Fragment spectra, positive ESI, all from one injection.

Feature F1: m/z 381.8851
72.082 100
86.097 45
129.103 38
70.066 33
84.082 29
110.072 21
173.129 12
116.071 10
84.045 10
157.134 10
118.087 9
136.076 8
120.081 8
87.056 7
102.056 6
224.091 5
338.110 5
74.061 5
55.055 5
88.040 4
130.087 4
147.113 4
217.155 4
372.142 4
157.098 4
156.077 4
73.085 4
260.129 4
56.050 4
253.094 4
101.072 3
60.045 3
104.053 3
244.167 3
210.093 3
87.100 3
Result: Small ions: 120.081 C8H10N+, 118.087 C5H12NO2+, 116.071 C5H10NO2+, 102.056 C4H8NO2+, 87.056 C3H7N2O+, 86.097 C5H12N+, 84.082 C5H10N+, 84.045 C4H6NO+, 72.082 C4H10N+, 70.066 C4H8N+. Commonly read as 86.097 (leucine or isoleucine immonium), 84.082 (lysine or pipecolate immonium), 70.066 (proline immonium), though other structures fit. Retention time: 7.1 min.

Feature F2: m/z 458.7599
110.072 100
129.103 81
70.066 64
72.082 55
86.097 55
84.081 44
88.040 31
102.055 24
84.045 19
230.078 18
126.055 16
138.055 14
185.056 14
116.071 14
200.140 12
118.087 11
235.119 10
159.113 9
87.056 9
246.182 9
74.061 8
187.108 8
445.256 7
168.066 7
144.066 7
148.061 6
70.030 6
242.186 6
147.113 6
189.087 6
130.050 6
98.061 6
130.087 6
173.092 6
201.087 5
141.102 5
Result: Small ions: 173.092 C7H13N2O3+, 147.113 C6H15N2O2+, 144.066 C6H10NO3+, 130.050 C5H8NO3+, 118.087 C5H12NO2+, 116.071 C5H10NO2+, 102.055 C4H8NO2+, 88.040 C3H6NO2+, 87.056 C3H7N2O+, 86.097 C5H12N+, 84.081 C5H10N+, 84.045 C4H6NO+, 74.061 C3H8NO+, 72.082 C4H10N+, 70.066 C4H8N+, 70.030 C3H4NO+. Commonly read as 86.097 (leucine or isoleucine immonium), 84.081 (lysine or pipecolate immonium), 84.045 (glutamate or glutamine fragment), though other structures fit. Retention time: 7.1 min.

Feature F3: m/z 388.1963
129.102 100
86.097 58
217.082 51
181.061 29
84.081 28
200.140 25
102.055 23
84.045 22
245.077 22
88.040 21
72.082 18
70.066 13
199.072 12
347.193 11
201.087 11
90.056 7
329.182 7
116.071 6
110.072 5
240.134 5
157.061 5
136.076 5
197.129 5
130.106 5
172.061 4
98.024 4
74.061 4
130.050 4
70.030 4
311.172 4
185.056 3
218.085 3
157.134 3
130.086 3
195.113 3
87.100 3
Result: Small ions: 157.061 C6H9N2O3+, 116.071 C5H10NO2+, 102.055 C4H8NO2+, 90.056 C3H8NO2+, 88.040 C3H6NO2+, 86.097 C5H12N+, 84.081 C5H10N+, 84.045 C4H6NO+, 72.082 C4H10N+, 70.066 C4H8N+. Commonly read as 86.097 (leucine or isoleucine immonium), 84.081 (lysine or pipecolate immonium), 84.045 (glutamate or glutamine fragment), though other structures fit. Retention time: 7.2 min.

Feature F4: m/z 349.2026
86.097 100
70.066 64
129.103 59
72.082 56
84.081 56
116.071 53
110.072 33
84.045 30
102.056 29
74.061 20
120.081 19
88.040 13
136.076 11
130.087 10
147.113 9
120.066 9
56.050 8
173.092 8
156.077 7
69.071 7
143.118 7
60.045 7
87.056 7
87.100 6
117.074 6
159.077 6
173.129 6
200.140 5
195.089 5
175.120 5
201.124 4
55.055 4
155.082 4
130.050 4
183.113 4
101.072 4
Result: Small ions: 173.092 C7H13N2O3+, 159.077 C6H11N2O3+, 156.077 C6H10N3O2+, 147.113 C6H15N2O2+, 120.081 C8H10N+, 120.066 C4H10NO3+, 116.071 C5H10NO2+, 102.056 C4H8NO2+, 88.040 C3H6NO2+, 87.056 C3H7N2O+, 86.097 C5H12N+, 84.081 C5H10N+, 84.045 C4H6NO+, 74.061 C3H8NO+, 72.082 C4H10N+, 70.066 C4H8N+, 69.071 C5H9+, 60.045 C2H6NO+, 56.050 C3H6N+. Commonly read as 120.081 (phenylalanine immonium), 86.097 (leucine or isoleucine immonium), 84.081 (lysine or pipecolate immonium), though other structures fit. Retention time: 7.1 min.

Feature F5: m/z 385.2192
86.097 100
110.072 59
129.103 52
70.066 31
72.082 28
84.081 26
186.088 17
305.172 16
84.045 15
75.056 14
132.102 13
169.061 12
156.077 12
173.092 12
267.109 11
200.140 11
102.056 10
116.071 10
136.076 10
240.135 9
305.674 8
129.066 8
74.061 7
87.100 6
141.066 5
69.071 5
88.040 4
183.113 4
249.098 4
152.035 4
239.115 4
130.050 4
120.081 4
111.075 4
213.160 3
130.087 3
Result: Small ions: 173.092 C7H13N2O3+, 169.061 C7H9N2O3+, 156.077 C6H10N3O2+, 141.066 C6H9N2O2+, 129.066 C5H9N2O2+, 116.071 C5H10NO2+, 102.056 C4H8NO2+, 86.097 C5H12N+, 84.081 C5H10N+, 84.045 C4H6NO+, 75.056 C2H7N2O+, 74.061 C3H8NO+, 72.082 C4H10N+, 70.066 C4H8N+. Commonly read as 86.097 (leucine or isoleucine immonium), 84.081 (lysine or pipecolate immonium), 84.045 (glutamate or glutamine fragment), though other structures fit. Ranked ion formulas (unconfirmed): C16H29N6O5+ (100% of fragment height). Retention time: 7.3 min.

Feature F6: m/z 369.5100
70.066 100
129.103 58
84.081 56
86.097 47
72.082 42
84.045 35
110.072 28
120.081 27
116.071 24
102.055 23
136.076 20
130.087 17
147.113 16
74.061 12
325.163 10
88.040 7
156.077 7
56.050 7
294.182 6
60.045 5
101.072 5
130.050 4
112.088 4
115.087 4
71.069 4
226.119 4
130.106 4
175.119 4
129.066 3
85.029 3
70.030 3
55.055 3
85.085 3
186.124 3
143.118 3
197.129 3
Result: Small ions: 156.077 C6H10N3O2+, 147.113 C6H15N2O2+, 120.081 C8H10N+, 116.071 C5H10NO2+, 102.055 C4H8NO2+, 88.040 C3H6NO2+, 86.097 C5H12N+, 84.081 C5H10N+, 84.045 C4H6NO+, 74.061 C3H8NO+, 72.082 C4H10N+, 70.066 C4H8N+, 56.050 C3H6N+. Commonly read as 120.081 (phenylalanine immonium), 86.097 (leucine or isoleucine immonium), 84.081 (lysine or pipecolate immonium), though other structures fit. Retention time: 7.2 min.

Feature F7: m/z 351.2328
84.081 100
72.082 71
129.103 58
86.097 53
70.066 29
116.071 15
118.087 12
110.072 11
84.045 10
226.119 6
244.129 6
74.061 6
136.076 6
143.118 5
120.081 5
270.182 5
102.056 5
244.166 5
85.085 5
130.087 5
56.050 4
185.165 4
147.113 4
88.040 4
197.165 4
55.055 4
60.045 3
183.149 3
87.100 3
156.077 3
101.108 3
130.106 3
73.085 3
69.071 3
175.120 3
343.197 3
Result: Small ions: 120.081 C8H10N+, 118.087 C5H12NO2+, 116.071 C5H10NO2+, 86.097 C5H12N+, 84.081 C5H10N+, 84.045 C4H6NO+, 74.061 C3H8NO+, 72.082 C4H10N+, 70.066 C4H8N+. Commonly read as 86.097 (leucine or isoleucine immonium), 84.081 (lysine or pipecolate immonium), 70.066 (proline immonium), though other structures fit. Retention time: 7.1 min.

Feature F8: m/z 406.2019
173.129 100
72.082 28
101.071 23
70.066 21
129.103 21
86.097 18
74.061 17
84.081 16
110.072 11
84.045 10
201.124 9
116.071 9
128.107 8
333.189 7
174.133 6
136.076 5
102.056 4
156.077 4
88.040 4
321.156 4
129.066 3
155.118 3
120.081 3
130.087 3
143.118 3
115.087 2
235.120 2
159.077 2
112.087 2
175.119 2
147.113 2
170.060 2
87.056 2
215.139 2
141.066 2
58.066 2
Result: Small ions: 116.071 C5H10NO2+, 101.071 C4H9N2O+, 86.097 C5H12N+, 84.081 C5H10N+, 84.045 C4H6NO+, 74.061 C3H8NO+, 72.082 C4H10N+, 70.066 C4H8N+. Commonly read as 86.097 (leucine or isoleucine immonium), 84.081 (lysine or pipecolate immonium), 70.066 (proline immonium), though other structures fit. Retention time: 7.2 min.

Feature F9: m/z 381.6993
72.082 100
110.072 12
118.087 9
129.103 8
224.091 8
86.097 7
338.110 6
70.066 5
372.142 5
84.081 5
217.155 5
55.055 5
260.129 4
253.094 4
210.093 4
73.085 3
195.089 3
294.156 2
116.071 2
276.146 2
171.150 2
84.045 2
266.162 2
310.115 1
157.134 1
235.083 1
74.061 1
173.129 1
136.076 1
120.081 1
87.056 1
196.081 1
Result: Small ions: 118.087 C5H12NO2+, 86.097 C5H12N+, 72.082 C4H10N+, 70.066 C4H8N+. Retention time: 7.1 min.

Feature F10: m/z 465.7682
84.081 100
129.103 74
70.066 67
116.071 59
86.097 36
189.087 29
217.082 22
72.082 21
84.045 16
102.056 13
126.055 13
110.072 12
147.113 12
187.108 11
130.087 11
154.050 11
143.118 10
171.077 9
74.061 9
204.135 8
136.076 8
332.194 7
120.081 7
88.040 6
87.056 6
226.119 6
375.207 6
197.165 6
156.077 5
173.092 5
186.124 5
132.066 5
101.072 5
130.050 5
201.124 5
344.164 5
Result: Small ions: 173.092 C7H13N2O3+, 171.077 C7H11N2O3+, 156.077 C6H10N3O2+, 147.113 C6H15N2O2+, 132.066 C5H10NO3+, 120.081 C8H10N+, 116.071 C5H10NO2+, 102.056 C4H8NO2+, 101.072 C4H9N2O+, 88.040 C3H6NO2+, 87.056 C3H7N2O+, 86.097 C5H12N+, 84.081 C5H10N+, 84.045 C4H6NO+, 74.061 C3H8NO+, 72.082 C4H10N+, 70.066 C4H8N+. Commonly read as 86.097 (leucine or isoleucine immonium), 84.081 (lysine or pipecolate immonium), 84.045 (glutamate or glutamine fragment), though other structures fit. Retention time: 7.2 min.

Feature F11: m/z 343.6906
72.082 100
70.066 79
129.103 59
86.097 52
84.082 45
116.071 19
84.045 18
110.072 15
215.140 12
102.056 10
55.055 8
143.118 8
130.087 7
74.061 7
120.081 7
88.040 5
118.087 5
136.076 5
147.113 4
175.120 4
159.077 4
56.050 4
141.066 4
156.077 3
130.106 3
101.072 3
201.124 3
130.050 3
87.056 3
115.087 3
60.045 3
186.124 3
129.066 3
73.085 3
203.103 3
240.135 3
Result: Small ions: 120.081 C8H10N+, 116.071 C5H10NO2+, 102.056 C4H8NO2+, 88.040 C3H6NO2+, 86.097 C5H12N+, 84.082 C5H10N+, 84.045 C4H6NO+, 74.061 C3H8NO+, 72.082 C4H10N+, 70.066 C4H8N+, 55.055 C4H7+. Commonly read as 86.097 (leucine or isoleucine immonium), 84.082 (lysine or pipecolate immonium), 84.045 (glutamate or glutamine fragment), though other structures fit. Retention time: 7.1 min.

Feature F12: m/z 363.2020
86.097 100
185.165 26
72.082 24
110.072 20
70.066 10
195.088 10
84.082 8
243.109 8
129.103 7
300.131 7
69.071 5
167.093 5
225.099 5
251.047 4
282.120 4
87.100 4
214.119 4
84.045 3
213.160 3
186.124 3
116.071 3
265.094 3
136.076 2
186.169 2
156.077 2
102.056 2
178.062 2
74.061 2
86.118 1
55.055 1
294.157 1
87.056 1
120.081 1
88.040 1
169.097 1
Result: Small ions: 86.097 C5H12N+, 84.082 C5H10N+, 72.082 C4H10N+, 70.066 C4H8N+, 69.071 C5H9+. Commonly read as 86.097 (leucine or isoleucine immonium), though other structures fit. Retention time: 7.2 min.

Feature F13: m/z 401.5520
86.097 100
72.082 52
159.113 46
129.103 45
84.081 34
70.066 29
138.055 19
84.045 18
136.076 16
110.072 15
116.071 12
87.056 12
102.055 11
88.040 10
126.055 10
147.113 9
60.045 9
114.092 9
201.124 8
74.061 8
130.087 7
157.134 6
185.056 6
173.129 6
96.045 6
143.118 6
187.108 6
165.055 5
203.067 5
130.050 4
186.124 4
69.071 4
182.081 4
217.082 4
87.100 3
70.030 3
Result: Small ions: 147.113 C6H15N2O2+, 116.071 C5H10NO2+, 102.055 C4H8NO2+, 88.040 C3H6NO2+, 87.056 C3H7N2O+, 86.097 C5H12N+, 84.081 C5H10N+, 84.045 C4H6NO+, 74.061 C3H8NO+, 72.082 C4H10N+, 70.066 C4H8N+, 60.045 C2H6NO+. Commonly read as 86.097 (leucine or isoleucine immonium), 84.081 (lysine or pipecolate immonium), 84.045 (glutamate or glutamine fragment), though other structures fit. Retention time: 7.3 min.

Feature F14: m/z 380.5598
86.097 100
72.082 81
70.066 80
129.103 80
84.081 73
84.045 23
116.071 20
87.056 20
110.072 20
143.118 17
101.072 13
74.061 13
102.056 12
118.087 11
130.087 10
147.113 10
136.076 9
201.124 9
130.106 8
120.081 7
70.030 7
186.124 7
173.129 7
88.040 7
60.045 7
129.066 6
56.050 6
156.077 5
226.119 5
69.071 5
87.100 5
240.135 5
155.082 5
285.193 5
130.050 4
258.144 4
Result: Small ions: 156.077 C6H10N3O2+, 147.113 C6H15N2O2+, 129.066 C5H9N2O2+, 120.081 C8H10N+, 118.087 C5H12NO2+, 116.071 C5H10NO2+, 102.056 C4H8NO2+, 101.072 C4H9N2O+, 88.040 C3H6NO2+, 87.056 C3H7N2O+, 86.097 C5H12N+, 84.081 C5H10N+, 84.045 C4H6NO+, 74.061 C3H8NO+, 72.082 C4H10N+, 70.066 C4H8N+, 70.030 C3H4NO+, 60.045 C2H6NO+, 56.050 C3H6N+. Commonly read as 86.097 (leucine or isoleucine immonium), 84.081 (lysine or pipecolate immonium), 84.045 (glutamate or glutamine fragment), though other structures fit. Retention time: 7.1 min.

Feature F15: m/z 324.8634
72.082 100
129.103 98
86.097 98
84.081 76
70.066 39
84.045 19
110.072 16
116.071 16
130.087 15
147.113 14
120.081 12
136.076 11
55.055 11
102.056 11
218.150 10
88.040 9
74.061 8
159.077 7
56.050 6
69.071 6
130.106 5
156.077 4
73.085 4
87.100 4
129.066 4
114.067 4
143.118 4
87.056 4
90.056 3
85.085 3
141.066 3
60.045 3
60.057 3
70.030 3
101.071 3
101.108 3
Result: Small ions: 120.081 C8H10N+, 116.071 C5H10NO2+, 102.056 C4H8NO2+, 88.040 C3H6NO2+, 86.097 C5H12N+, 84.081 C5H10N+, 84.045 C4H6NO+, 74.061 C3H8NO+, 72.082 C4H10N+, 70.066 C4H8N+, 69.071 C5H9+, 56.050 C3H6N+, 55.055 C4H7+. Commonly read as 86.097 (leucine or isoleucine immonium), 84.081 (lysine or pipecolate immonium), 84.045 (glutamate or glutamine fragment), though other structures fit. Retention time: 7.1 min.

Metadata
Organism or sample type: Mus musculus
Acquired on: Q-Exactive
Study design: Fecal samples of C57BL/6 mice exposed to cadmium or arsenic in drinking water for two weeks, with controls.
This injection: material: feces; medium: drinking water; time: 2 weeks exposure; strain: C57BL/6; method: nanoLC Q-Exactive positive DDA
Data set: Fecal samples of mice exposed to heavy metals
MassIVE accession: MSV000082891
